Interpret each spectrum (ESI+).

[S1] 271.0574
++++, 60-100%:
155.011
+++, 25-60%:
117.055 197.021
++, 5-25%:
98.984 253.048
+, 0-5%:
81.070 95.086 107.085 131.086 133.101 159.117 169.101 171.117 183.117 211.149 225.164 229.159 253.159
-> Candidate ion formulas, none certain: C8H16O8P+ (score 0.78, explains 64%); C13H12NaO5+ (score 0.20, explains 70%). Top candidate: [M+H]+ of C8H15O8P. Assuming C8H16O8P+: peaks explained: 253.048 C8H14O7P+, 197.021 C5H10O6P+, 155.011 C3H8O5P+, 117.055 C5H9O3+, 98.984 H4O4P+. RT = 589 s

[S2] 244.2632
++++, 60-100%:
226.253 [C15H32N+ (loss of H2O)]
++, 5-25%:
83.086 [C6H11+ (loss of C9H23NO)] 97.101 [C7H13+ (loss of C8H21NO)] 244.264 [C15H34NO+ precursor]
+, 0-5%:
111.117
-> A weak lead: SPB 15:0;O, C15H33NO, [M+H]+. RT = 580 s

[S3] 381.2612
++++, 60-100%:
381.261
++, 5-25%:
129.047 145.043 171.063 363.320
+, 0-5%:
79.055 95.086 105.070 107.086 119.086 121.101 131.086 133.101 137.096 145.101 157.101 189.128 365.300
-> Tentative composition C20H38NaO5+. Another ion of the same compound would help confirm this. RT = 584 s

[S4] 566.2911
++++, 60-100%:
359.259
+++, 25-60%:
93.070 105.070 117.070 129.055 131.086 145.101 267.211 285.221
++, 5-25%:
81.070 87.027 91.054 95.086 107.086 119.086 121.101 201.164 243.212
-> Candidate ion formulas, none certain: C36H40NO5+ (score 0.63, explains 93%). Assuming C36H40NO5+: fragment formulas: 285.221 C20H29O+, 267.211 C20H27+, 243.212 C18H27+, 201.164 C15H21+, 131.086 C10H11+, 129.055 C6H9O3+, 121.101 C9H13+, 119.086 C9H11+, 117.070 C9H9+, 107.086 C8H11+, 105.070 C8H9+, 95.086 C7H11+, 93.070 C7H9+, 91.054 C7H7+, 81.070 C6H9+. RT = 578 s

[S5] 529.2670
++++, 60-100%:
285.242 [C17H33O3+]
+++, 25-60%:
211.206 [C14H27O+]
++, 5-25%:
81.070 [C6H9+] 85.101 [C6H13+] 95.086 [C7H11+] 97.101 [C7H13+] 109.101 [C8H13+] 123.117 [C9H15+] 229.216 [C14H29O2+]
+, 0-5%:
83.086 [C6H11+] 111.117 [C8H15+] 137.133 191.001 303.252 447.349
-> Likely the lipid SQMG 14:0 (C23H44O11S, [M+H]+). RT = 577 s

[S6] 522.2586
++++, 60-100%:
120.966 164.008 [C2H8NNaO4P+] 479.218 [C23H37NaO7P+ (loss of C2H5N)]
+++, 25-60%:
104.107 [C5H14NO+] 359.259 [C23H35O3+ (loss of C2H7NNaO4P)] 381.240 522.259 [C25H42NNaO7P+ precursor]
++, 5-25%:
79.054 [C6H7+] 81.070 [C6H9+] 91.054 [C7H7+] 93.070 [C7H9+] 95.086 [C7H11+] 105.070 [C8H9+] 107.086 [C8H11+] 117.070 [C9H9+] 119.086 [C9H11+] 131.085 [C10H11+] 132.102 [C6H14NO2+]
-> Likely the lipid LPE 20:5 (C25H42NO7P, [M+Na]+). RT = 580 s

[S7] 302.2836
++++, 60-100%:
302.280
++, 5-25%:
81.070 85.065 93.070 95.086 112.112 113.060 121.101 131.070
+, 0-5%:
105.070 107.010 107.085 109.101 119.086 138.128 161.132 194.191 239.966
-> Fragments with one fitting formula: 161.132 C12H17+, 138.128 C9H16N+, 121.101 C9H13+, 119.086 C9H11+, 112.112 C7H14N+, 109.101 C8H13+, 107.085 C8H11+, 105.070 C8H9+, 95.086 C7H11+, 93.070 C7H9+, 85.065 C5H9O+, 81.070 C6H9+. RT = 590 s

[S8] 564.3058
++++, 60-100%:
146.982 [C2H5NaO4P+] 505.233 [C25H39NaO7P+ (loss of C3H9N)]
+++, 25-60%:
86.097 [C5H12N+] 381.241
++, 5-25%:
79.054 [C6H7+] 81.070 [C6H9+] 91.054 [C7H7+] 93.070 [C7H9+] 95.086 [C7H11+] 105.070 [C8H9+] 107.086 [C8H11+] 119.086 [C9H11+] 359.258 [C23H35O3+] 564.306 [C28H48NNaO7P+ precursor]
+, 0-5%:
117.070 131.086 [C10H11+] 133.102 [C10H13+] 145.102
-> Likely the lipid LPC 20:5 (C28H48NO7P, [M+Na]+). RT = 582 s

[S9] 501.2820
++++, 60-100%:
117.055 [C5H9O3+]
++, 5-25%:
98.984 [H4O4P+] 155.010 [C3H8O5P+] 253.047 [C8H14O7P+] 311.257 [C19H35O3+ (loss of C3H11O7P)] 329.269 [C19H37O4+ (loss of C3H9O6P)]
+, 0-5%:
173.021 [C3H10O6P+] 197.021 [C5H10O6P+] 247.058
-> A weak lead: LPG 16:0;O, C22H45O10P, [M+H]+. RT = 588 s

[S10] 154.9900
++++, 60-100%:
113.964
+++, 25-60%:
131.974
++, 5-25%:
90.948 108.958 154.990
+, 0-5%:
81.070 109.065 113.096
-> Reads as iron adduct ion (FeC4H7N2O+). RT = 586 s

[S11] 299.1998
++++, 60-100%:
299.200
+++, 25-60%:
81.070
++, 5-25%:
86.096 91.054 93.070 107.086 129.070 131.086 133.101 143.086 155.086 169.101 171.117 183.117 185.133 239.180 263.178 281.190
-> Precursor loses H2O to 281.190, 2 H2O to 263.178, C2H4O2 to 239.180. Fragments with one fitting formula: 171.117 C13H15+, 169.101 C13H13+, 155.086 C12H11+, 143.086 C11H11+, 133.101 C10H13+, 131.086 C10H11+, 129.070 C10H9+, 107.086 C8H11+, 93.070 C7H9+, 91.054 C7H7+, 86.096 C5H12N+, 81.070 C6H9+. RT = 579 s

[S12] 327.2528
++++, 60-100%:
81.070 [C6H9+] 95.086 [C7H11+] 217.195 [C16H25+ (loss of C3H10O4)]
+++, 25-60%:
93.070 [C7H9+] 107.086 [C8H11+] 109.101 [C8H13+] 119.086 [C9H11+] 121.101 [C9H13+] 123.117 [C9H15+] 133.101 [C10H13+ (loss of C9H22O4)] 135.117 [C10H15+ (loss of C9H20O4)] 235.206 [C16H27O+ (loss of C3H8O3)] 309.242 [C19H33O3+ (loss of H2O)]
++, 5-25%:
91.054 [C7H7+] 97.101 [C7H13+] 105.070 [C8H9+] 147.117 [C11H15+ (loss of C8H20O4)] 161.132 [C12H17+ (loss of C7H18O4)]
-> A weak lead: MG 16:2, C19H34O4, [M+H]+. RT = 588 s

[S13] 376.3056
++++, 60-100%:
135.117 [C10H15+]
+++, 25-60%:
151.097 [C6H15O4+] 191.180 [C14H23+ (loss of C6H19NO5)]
++, 5-25%:
83.086 [C6H11+] 89.060 93.070 [C7H9+] 95.086 [C7H11+] 107.086 [C8H11+] 109.101 [C8H13+] 119.086 [C9H11+] 121.101 [C9H13+] 125.096 [C8H13O+] 133.086 149.133 [C11H17+] 153.128 [C10H17O+] 209.190
+, 0-5%:
97.065 [C6H9O+] 107.071
-> C20H42NO5+; most likely C20H38O5 as [M+NH4]+. No structure assigned. RT = 580 s

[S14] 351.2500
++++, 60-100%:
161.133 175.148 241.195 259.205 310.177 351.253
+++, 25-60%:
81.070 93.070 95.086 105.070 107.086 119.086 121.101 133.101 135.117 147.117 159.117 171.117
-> Fragments with one fitting formula: 147.117 C11H15+, 135.117 C10H15+, 133.101 C10H13+, 121.101 C9H13+, 119.086 C9H11+, 107.086 C8H11+, 105.070 C8H9+, 95.086 C7H11+, 93.070 C7H9+, 81.070 C6H9+. Candidate ion formulas, none certain: C19H36NaO4+ (score 0.22, explains 90%). RT = 586 s

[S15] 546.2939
++++, 60-100%:
285.242 [C17H33O3+]
+++, 25-60%:
211.206 [C14H27O+]
++, 5-25%:
81.070 [C6H9+] 85.101 [C6H13+] 95.086 [C7H11+] 97.101 [C7H13+] 109.101 [C8H13+] 123.117 [C9H15+] 229.217 [C14H29O2+] 303.253 [C17H35O4+]
+, 0-5%:
83.086 111.117 [C8H15+] 136.076 137.133 447.348 511.256 [C23H43O10S+ (loss of H2O + NH3)]
-> A weak lead: SQMG 14:0, C23H44O11S, [M+NH4]+. RT = 577 s

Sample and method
Source given for the study: environmental samples
Acquired on: Q Exactive
Preparation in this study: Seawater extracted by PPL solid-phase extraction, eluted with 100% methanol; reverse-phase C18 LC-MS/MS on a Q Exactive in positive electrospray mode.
Material: seawater dissolved organic matter
Method: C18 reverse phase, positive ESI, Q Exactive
Latitude and longitude as deposited: 34.85 N, 121.59 W
Extract: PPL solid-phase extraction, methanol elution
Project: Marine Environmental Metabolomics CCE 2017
